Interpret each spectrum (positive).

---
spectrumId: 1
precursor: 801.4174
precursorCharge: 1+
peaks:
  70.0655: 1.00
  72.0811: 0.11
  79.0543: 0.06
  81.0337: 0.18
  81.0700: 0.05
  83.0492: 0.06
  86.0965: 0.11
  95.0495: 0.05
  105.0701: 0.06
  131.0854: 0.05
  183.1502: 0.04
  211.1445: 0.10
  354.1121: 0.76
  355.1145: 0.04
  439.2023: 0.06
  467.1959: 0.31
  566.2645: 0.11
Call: By mass alone: 131.0854 C10H11+, 105.0701 C8H9+, 86.0965 C5H12N+, 83.0492 C5H7O+, 81.0337 C5H5O+, 79.0543 C6H7+, 72.0811 C4H10N+, 70.0655 C4H8N+. It comes off at 4.3 min.

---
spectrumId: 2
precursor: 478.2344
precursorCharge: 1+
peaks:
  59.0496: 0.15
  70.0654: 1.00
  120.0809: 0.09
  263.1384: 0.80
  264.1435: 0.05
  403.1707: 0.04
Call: By mass alone: 120.0809 C8H10N+, 70.0654 C4H8N+, 59.0496 C3H7O+. It comes off at 4.5 min.

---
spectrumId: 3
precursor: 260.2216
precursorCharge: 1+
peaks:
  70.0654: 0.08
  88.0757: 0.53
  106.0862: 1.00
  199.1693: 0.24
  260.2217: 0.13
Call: Likely N,N-bis(2-hydroxyethyl)decanamide, CCCCCCCCCC(=O)N(CCO)CCO (C14H29NO3, [M+H]+). It comes off at 4.7 min.
Ranked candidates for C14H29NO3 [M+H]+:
  N,N-bis(2-hydroxyethyl)decanamide, CCCCCCCCCC(=O)N(CCO)CCO (0.77)
  other (0.23)
Annotated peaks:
  70.0654 = C4H8N+
  88.0757 = C4H10NO+
  106.0862 = C4H12NO2+ from *N(CCO)CCO
  199.1693 = C12H23O2+ (loss of C2H7NO)
  260.2217 = precursor

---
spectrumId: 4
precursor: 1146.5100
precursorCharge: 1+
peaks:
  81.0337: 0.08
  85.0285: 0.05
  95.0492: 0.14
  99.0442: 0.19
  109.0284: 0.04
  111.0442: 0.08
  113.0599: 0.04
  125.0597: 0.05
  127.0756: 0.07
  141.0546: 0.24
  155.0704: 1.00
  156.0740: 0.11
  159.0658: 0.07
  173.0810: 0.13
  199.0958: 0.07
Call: By mass alone: 155.0704 C8H11O3+, 141.0546 C7H9O3+, 127.0756 C7H11O2+, 111.0442 C6H7O2+, 99.0442 C5H7O2+, 95.0492 C6H7O+, 81.0337 C5H5O+. It comes off at 5.0 min.

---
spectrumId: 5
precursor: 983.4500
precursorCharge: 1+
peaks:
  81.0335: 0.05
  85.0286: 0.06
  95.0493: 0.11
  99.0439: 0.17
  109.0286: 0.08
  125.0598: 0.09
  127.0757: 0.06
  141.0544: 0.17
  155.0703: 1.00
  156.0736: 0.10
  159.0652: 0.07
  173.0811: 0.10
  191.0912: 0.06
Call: By mass alone: 155.0703 C8H11O3+, 127.0757 C7H11O2+, 125.0598 C7H9O2+, 109.0286 C6H5O2+, 99.0439 C5H7O2+, 95.0493 C6H7O+, 85.0286 C4H5O2+, 81.0335 C5H5O+. It comes off at 5.2 min.

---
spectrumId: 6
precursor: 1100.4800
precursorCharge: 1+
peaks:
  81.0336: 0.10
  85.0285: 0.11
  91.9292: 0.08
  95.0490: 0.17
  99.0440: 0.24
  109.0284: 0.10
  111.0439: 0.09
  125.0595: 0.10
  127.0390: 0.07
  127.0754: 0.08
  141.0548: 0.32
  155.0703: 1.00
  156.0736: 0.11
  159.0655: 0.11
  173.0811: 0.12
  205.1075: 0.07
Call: By mass alone: 155.0703 C8H11O3+, 141.0548 C7H9O3+, 127.0754 C7H11O2+, 127.0390 C6H7O3+, 111.0439 C6H7O2+, 109.0284 C6H5O2+, 99.0440 C5H7O2+, 85.0285 C4H5O2+, 81.0336 C5H5O+. It comes off at 5.3 min.

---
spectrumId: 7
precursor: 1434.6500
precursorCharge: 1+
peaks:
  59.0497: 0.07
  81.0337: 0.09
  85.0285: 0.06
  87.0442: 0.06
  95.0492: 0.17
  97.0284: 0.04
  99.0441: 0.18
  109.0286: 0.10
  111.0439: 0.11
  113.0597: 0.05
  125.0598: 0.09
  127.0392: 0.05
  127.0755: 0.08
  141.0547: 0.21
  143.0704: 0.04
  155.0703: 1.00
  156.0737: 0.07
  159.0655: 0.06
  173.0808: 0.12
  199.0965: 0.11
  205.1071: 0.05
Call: By mass alone: 155.0703 C8H11O3+, 141.0547 C7H9O3+, 127.0755 C7H11O2+, 125.0598 C7H9O2+, 113.0597 C6H9O2+, 111.0439 C6H7O2+, 109.0286 C6H5O2+, 99.0441 C5H7O2+, 95.0492 C6H7O+, 87.0442 C4H7O2+, 85.0285 C4H5O2+, 81.0337 C5H5O+, 59.0497 C3H7O+. It comes off at 5.7 min.

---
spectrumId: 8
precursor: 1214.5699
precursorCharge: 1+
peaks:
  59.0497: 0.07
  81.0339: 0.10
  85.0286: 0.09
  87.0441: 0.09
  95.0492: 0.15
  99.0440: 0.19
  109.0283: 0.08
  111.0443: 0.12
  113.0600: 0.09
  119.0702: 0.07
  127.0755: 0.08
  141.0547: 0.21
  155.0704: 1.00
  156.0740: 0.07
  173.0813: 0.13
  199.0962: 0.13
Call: By mass alone: 155.0704 C8H11O3+, 141.0547 C7H9O3+, 127.0755 C7H11O2+, 119.0702 C5H11O3+, 113.0600 C6H9O2+, 111.0443 C6H7O2+, 109.0283 C6H5O2+, 99.0440 C5H7O2+, 95.0492 C6H7O+, 87.0441 C4H7O2+, 85.0286 C4H5O2+, 81.0339 C5H5O+, 59.0497 C3H7O+. It comes off at 5.7 min.

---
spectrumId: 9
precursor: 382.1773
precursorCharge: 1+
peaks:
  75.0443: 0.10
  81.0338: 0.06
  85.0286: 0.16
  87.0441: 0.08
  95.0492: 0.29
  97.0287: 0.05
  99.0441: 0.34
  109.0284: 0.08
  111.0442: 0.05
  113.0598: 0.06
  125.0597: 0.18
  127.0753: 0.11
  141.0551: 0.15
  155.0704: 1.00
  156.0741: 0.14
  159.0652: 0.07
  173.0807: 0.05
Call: The ion is C16H29O10+. What was isolated is the M+1 isotope of that ion. It comes off at 6.1 min.

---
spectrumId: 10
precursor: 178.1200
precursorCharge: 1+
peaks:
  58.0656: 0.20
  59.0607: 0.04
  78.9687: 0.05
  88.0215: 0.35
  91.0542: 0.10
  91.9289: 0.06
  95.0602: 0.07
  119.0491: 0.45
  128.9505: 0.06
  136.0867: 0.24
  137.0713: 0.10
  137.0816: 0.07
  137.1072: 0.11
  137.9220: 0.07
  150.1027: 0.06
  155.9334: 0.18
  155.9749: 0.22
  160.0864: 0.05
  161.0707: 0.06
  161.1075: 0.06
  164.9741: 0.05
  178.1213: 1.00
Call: Ion C11H16NO+, likely [M+H]+ of C11H15NO; structure open. It comes off at 9.0 min.

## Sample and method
Organism: Homo sapiens
Instrument: Q Exactive
Study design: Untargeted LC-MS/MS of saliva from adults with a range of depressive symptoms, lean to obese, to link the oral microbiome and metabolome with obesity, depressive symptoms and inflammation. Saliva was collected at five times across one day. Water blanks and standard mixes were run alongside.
Preparation in this study: Saliva dried, resuspended in 80% methanol-20% water, diluted 5x, injected in 50% MeOH; C18 reverse-phase UHPLC, Thermo Q Exactive, positive ESI, data-dependent MS/MS.
Sample: time: 19:00 h; extract: 80% methanol; material: saliva
Title: SEED - Saliva Dataset
Accession: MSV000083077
